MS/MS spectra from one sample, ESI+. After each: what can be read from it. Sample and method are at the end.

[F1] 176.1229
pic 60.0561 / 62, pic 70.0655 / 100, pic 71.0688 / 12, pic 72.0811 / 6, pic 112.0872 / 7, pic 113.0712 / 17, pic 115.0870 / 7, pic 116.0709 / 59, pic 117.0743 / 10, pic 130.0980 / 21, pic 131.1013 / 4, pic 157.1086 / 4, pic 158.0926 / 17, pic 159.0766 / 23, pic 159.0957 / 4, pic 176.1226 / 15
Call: Likely Arginine, NC(N)=NCCCC(N)C(=O)O (C6H14N4O2, [M+H]+). Likely class: Carboxylic acids and derivatives. The selected precursor is its M+1 isotope peak. (p = 0.86). RT 15 s.

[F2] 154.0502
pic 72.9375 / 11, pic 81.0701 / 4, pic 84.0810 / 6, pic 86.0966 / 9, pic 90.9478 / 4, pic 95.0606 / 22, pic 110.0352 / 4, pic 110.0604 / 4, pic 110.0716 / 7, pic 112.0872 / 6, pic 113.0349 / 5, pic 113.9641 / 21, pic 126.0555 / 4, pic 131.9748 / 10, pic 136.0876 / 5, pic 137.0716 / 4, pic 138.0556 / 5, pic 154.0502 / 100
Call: Best ion formula, uncertain: C7H8NO3+. RT 36 s.

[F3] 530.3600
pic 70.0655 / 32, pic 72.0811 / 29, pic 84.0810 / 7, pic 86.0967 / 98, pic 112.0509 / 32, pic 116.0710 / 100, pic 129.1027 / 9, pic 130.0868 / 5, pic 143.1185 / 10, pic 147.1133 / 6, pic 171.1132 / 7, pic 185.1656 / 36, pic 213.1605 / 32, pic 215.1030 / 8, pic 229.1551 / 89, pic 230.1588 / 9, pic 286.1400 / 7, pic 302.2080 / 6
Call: Low-mass fragments fit 171.1132 C8H15N2O2+, 147.1133 C6H15N2O2+, 143.1185 C7H15N2O+, 129.1027 C6H13N2O+, 116.0710 C5H10NO2+, 112.0509 C4H6N3O+, 86.0967 C5H12N+, 84.0810 C5H10N+, 72.0811 C4H10N+, 70.0655 C4H8N+. Formula candidates: C30H48N3O5+ 0.46. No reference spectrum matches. RT 50 s.

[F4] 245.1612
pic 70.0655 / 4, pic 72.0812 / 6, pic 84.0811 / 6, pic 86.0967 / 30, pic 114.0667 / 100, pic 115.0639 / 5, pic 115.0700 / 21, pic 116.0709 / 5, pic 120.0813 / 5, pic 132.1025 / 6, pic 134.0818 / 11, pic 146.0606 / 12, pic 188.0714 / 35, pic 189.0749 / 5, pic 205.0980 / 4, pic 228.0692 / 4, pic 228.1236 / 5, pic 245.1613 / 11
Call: Low-mass fragments fit 134.0818 C5H12NO3+, 132.1025 C6H14NO2+, 120.0813 C8H10N+, 114.0667 C4H8N3O+, 86.0967 C5H12N+, 84.0811 C5H10N+, 72.0812 C4H10N+. Formula: undetermined. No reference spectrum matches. RT 65 s.

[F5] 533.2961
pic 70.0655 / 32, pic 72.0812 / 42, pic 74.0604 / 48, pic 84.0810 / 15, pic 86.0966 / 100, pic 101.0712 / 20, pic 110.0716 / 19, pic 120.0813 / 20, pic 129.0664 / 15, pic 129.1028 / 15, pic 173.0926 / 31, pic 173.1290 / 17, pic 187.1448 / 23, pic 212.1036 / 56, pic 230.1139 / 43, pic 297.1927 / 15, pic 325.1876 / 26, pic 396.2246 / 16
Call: Low-mass fragments fit 173.1290 C8H17N2O2+, 173.0926 C7H13N2O3+, 129.1028 C6H13N2O+, 129.0664 C5H9N2O2+, 120.0813 C8H10N+, 110.0716 C5H8N3+, 101.0712 C4H9N2O+, 86.0966 C5H12N+, 84.0810 C5H10N+, 74.0604 C3H8NO+, 72.0812 C4H10N+, 70.0655 C4H8N+. Formula candidates: C27H41N4O7+ 0.12. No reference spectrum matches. RT 87 s.

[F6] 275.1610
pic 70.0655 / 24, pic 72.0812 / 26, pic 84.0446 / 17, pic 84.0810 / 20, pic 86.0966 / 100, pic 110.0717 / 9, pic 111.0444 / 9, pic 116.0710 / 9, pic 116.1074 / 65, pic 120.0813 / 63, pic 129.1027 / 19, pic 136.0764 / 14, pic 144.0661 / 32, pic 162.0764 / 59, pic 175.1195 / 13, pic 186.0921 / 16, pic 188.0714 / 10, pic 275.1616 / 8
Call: Likely formula C12H22N2O5 ([M+H]+, ion C12H23N2O5+). Likely class: Carboxylic acids and derivatives. (p = 0.75). RT 88 s.
Assigned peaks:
275.1616 C12H23N2O5+ precursor
186.0921 C12H12NO+ (loss of H11NO4)
162.0764 C6H12NO4+
144.0661 C6H10NO3+
136.0764 C8H10NO+
129.1027 C6H13N2O+
120.0813 C8H10N+
116.1074 C6H14NO+
116.0710 C5H10NO2+
111.0444 C6H7O2+
86.0966 C5H12N+
84.0810 C5H10N+
84.0446 C4H6NO+
72.0812 C4H10N+
70.0655 C4H8N+

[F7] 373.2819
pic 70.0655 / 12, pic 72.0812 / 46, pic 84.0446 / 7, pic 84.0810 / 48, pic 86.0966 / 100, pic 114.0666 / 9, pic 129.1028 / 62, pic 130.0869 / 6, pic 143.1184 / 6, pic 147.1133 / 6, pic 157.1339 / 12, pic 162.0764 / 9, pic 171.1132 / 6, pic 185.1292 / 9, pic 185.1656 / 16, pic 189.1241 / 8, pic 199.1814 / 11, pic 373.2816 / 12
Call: [M+H]+ of C18H36N4O4; a weak lead is Lys-Ile-Leu, CCC(C)C(NC(=O)C(N)CCCCN)C(=O)NC(CC(C)C)C(=O)O or something close to it. Likely class: Polypeptides. (p = 0.52). RT 102 s.
Assigned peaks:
373.2816 C18H37N4O4+ precursor
199.1814 C11H23N2O+
189.1241 C8H17N2O3+
185.1656 C10H21N2O+
185.1292 C9H17N2O2+
171.1132 C8H15N2O2+
162.0764 C6H12NO4+
157.1339 C8H17N2O+
147.1133 C6H15N2O2+
143.1184 C7H15N2O+
130.0869 C6H12NO2+
129.1028 C6H13N2O+
114.0666 C4H8N3O+
86.0966 C5H12N+
84.0810 C5H10N+
84.0446 C4H6NO+
72.0812 C4H10N+
70.0655 C4H8N+

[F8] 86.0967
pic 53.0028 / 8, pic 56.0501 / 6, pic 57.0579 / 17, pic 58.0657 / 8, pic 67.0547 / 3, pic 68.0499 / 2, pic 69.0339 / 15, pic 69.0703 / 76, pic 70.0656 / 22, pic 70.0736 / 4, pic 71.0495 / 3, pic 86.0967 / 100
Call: Likely formula C5H11N ([M+H]+, ion C5H12N+). (p = 0.84). RT 107 s.
Ranked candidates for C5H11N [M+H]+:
0.33 Piperidine, C1CCNCC1
0.09 pentan-2-imine, CCCC(C)=N
0.58 none of these
Assigned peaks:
86.0967 C5H12N+ precursor
70.0656 C4H8N+ (loss of CH4)
69.0703 C5H9+ (loss of NH3)
58.0657 C3H8N+ (loss of C2H4)
56.0501 C3H6N+ (loss of C2H6)

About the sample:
Organism: Mus musculus
MS platform: Q-Exactive
This injection: material: feces
Study: assorted dataset
